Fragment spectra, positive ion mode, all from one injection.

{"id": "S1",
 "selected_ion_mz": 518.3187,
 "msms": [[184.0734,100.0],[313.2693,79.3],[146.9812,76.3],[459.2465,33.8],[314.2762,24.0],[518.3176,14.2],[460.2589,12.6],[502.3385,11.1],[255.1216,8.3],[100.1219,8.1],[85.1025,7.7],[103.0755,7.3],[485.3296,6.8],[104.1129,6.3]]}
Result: The ion is C24H50NNaO7P+. A better scan would help confirm this. Retention time: 395 s.

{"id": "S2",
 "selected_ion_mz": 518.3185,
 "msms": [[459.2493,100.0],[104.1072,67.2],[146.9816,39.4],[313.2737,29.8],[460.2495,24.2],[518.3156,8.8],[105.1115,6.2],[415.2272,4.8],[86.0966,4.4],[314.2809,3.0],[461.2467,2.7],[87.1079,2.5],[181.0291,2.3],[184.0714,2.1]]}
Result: The ion is C24H50NNaO7P+. Class: Glycerophospholipids. Confidence 1.00. Retention time: 401 s.
Fragment ions: m/z 86.0966 C5H12N+ | m/z 104.1072 C5H14NO+ | m/z 146.9816 C2H5NaO4P+ | m/z 518.3156 C24H50NNaO7P+ (precursor)

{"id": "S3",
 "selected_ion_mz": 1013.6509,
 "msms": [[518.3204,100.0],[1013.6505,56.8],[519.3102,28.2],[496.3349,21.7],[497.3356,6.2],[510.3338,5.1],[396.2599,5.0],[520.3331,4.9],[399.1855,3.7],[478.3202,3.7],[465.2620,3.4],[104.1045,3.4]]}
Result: Tentative composition C48H100N2NaO14P2+. Confidence 0.74. Retention time: 402 s.

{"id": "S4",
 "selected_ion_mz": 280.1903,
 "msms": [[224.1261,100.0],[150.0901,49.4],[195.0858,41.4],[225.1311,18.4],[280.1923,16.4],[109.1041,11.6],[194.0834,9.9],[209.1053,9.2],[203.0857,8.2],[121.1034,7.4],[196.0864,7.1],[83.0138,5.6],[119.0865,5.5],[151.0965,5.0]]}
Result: Likely formula C16H25NO3 ([M+H]+, ion C16H26NO3+). A better scan would help confirm this. Confidence 0.76. Retention time: 405 s.
Fragment ions: m/z 150.0901 C9H12NO+ | m/z 224.1261 C12H18NO3+ (C4H8 lost) | m/z 280.1923 C16H26NO3+ (precursor)

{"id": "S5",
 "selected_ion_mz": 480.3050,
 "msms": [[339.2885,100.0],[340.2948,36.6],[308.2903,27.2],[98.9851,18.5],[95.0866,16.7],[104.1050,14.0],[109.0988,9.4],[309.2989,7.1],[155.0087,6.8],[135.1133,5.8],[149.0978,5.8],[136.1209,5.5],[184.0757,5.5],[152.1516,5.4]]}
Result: Tentative composition C23H47NO7P+. The call may need more than this one scan. Confidence 0.70. Retention time: 408 s.
Fragment ions: m/z 155.0087 C3H8O5P+ | m/z 184.0757 C12H10NO+ | m/z 339.2885 C21H39O3+

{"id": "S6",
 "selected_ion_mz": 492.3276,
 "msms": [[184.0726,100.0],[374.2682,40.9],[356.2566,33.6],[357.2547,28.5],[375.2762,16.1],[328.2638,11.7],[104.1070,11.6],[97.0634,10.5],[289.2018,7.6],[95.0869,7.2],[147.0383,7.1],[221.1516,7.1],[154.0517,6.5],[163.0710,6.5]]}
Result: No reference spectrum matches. No formula scored well. Small ions: 104.1070 C5H14NO+. Retention time: 408 s.

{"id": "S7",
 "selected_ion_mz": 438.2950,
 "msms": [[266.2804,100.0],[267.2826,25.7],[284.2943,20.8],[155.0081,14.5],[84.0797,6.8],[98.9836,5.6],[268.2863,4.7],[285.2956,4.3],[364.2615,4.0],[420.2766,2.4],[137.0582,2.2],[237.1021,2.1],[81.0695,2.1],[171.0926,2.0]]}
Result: The ion is C21H45NO6P+. A better scan would help confirm this. Retention time: 409 s.

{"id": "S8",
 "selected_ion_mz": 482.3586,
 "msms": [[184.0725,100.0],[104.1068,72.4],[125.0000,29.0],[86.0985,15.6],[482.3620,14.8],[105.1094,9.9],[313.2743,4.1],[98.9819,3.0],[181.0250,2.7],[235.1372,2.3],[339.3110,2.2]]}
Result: Likely the lipid LPC O-16:0 (C24H52NO6P, [M+H]+). Confidence 0.73. Retention time: 411 s.
Fragment ions: m/z 104.1068 C5H14NO+ | m/z 125.0000 C2H6O4P+ | m/z 184.0725 C5H15NO4P+

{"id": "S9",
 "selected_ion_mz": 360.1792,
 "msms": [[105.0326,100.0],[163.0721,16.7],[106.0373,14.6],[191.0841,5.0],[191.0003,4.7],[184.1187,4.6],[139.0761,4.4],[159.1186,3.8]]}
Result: Tentative composition C20H26NO5+. Confidence 0.63. Retention time: 425 s.
Fragment ions: m/z 105.0326 C7H5O+ | m/z 191.0841 C15H11+
Structure candidates for C20H22O5 [M+NH4]+, most likely first: Di(propylene glycol) dibenzoate, CC(COCC(C)OC(=O)c1ccccc1)OC(=O)c1ccccc1, p=0.29 | 2-(2-benzoyloxypropoxy)propyl benzoate, CC(COC(=O)c1ccccc1)OCC(C)OC(=O)c1ccccc1, p=0.19 | 2-(1-benzoyloxypropan-2-yloxy)propyl benzoate, CC(COC(=O)c1ccccc1)OC(C)COC(=O)c1ccccc1, p=0.06 | 3-(3-benzoyloxypropoxy)propyl benzoate, O=C(OCCCOCCCOC(=O)c1ccccc1)c1ccccc1, p=0.04 | other, p=0.42

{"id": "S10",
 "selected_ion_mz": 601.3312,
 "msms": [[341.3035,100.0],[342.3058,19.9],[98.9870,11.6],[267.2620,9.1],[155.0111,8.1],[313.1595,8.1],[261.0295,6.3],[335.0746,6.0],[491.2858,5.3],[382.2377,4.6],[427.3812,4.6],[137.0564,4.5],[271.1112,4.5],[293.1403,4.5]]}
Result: Likely the lipid LPI 18:0 (C27H53O12P, [M+H]+). A better scan would help confirm this. Confidence 0.72. Retention time: 428 s.
Fragment ions: m/z 261.0295 C13H10O4P+ | m/z 271.1112 C20H15O+ | m/z 341.3035 C21H41O3+

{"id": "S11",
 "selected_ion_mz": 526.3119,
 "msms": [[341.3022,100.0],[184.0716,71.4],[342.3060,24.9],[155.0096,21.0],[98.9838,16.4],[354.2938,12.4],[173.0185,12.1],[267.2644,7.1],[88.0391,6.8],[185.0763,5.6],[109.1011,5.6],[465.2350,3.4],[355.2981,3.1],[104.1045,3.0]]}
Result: A weak lead: LPS 18:0, C24H48NO9P, [M+H]+. Confidence 0.57. Retention time: 438 s.
Fragment ions: m/z 88.0391 C3H6NO2+ | m/z 98.9838 H4O4P+ | m/z 109.1011 C8H13+ | m/z 155.0096 C3H8O5P+ | m/z 184.0716 C5H15NO4P+ | m/z 341.3022 C21H41O3+

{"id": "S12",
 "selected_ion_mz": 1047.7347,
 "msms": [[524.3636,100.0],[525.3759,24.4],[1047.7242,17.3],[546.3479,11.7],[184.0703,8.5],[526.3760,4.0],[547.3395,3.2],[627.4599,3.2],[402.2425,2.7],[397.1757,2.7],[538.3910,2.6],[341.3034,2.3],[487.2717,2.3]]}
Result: The ion is C52H109N2O14P2+. Much of the strong signal is not assigned to this ion. Retention time: 441 s.

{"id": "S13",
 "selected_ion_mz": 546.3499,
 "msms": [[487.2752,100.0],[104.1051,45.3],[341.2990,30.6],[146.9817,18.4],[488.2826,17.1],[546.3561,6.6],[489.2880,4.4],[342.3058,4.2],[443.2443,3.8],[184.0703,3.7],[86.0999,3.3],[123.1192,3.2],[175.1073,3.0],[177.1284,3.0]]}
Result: Likely the lipid LPC 18:0 (C26H54NO7P, [M+Na]+). Another ion of the same compound would help confirm this. Confidence 0.84. Retention time: 442 s.
Fragment ions: m/z 146.9817 C2H5NaO4P+ | m/z 487.2752 C23H45NaO7P+ (C3H9N lost) | m/z 546.3561 C26H54NNaO7P+ (precursor)

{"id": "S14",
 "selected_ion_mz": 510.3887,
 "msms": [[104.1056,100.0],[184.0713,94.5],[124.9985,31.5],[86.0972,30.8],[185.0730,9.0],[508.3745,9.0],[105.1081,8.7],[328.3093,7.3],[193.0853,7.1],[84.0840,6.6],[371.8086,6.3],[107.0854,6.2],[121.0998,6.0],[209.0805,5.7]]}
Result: Likely formula C26H56NO6P ([M+H]+, ion C26H57NO6P+). A better scan would help confirm this. Confidence 0.78. Retention time: 454 s.
Fragment ions: m/z 104.1056 C5H14NO+ | m/z 107.0854 C8H11+ | m/z 121.0998 C9H13+ | m/z 124.9985 C2H6O4P+ | m/z 193.0853 C11H13O3+

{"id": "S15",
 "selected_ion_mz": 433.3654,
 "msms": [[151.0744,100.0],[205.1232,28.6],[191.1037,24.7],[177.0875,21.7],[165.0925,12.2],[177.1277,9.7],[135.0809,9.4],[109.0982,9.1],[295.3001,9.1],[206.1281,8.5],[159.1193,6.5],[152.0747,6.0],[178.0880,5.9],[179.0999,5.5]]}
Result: Tentative composition C28H49O3+. A better scan would help confirm this. Confidence 0.83. Retention time: 496 s.
Fragment ions: m/z 151.0744 C9H11O2+

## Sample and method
The study covers: Homo sapiens, Bacteria
Acquired on: Orbitrap Fusion
Preparation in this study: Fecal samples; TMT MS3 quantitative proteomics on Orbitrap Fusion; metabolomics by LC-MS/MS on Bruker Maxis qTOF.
Study: UC Severity Multiomics MSV000082094
Accession: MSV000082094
